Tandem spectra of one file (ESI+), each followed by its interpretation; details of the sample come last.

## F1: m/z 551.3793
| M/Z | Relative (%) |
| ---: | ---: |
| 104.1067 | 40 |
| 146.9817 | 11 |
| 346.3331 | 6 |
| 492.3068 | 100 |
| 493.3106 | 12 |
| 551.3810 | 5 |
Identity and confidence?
Neutral losses: C3H9N to 492.3068. By mass alone: 104.1067 C5H14NO+. Retention time: 464 s.

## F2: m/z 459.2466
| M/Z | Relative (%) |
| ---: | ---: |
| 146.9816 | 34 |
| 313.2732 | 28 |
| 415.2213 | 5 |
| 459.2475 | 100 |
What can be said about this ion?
[M+Na]+ of C21H41O7P; a weak lead is C=COP(=O)(O)OCC(O)COC(=O)CCCCCCCCCCCCCCC or something close to it. Likely class: Glycerophospholipids. Retention time: 456 s.
Chance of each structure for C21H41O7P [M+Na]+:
  C=COP(=O)(O)OCC(O)COC(=O)CCCCCCCCCCCCCCC 0.25
  CCCCCCCCCCCCCCCC(=O)OCC(O)COP1(=O)OCCO1 (in silico) 0.10
  not listed 0.65
Peaks:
  459.2475: precursor
  415.2213: C19H37NaO6P+
  313.2732: C19H37O3+
  146.9816: C2H5NaO4P+

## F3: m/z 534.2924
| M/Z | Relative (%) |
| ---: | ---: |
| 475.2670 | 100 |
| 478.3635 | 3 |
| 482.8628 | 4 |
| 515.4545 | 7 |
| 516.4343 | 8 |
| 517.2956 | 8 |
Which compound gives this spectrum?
The ion is C24H50KNO7P+. A better scan would help confirm this. Much of the strong signal is not assigned to this ion. Retention time: 462 s.

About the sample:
MS platform: LTQ Velos ETD
Run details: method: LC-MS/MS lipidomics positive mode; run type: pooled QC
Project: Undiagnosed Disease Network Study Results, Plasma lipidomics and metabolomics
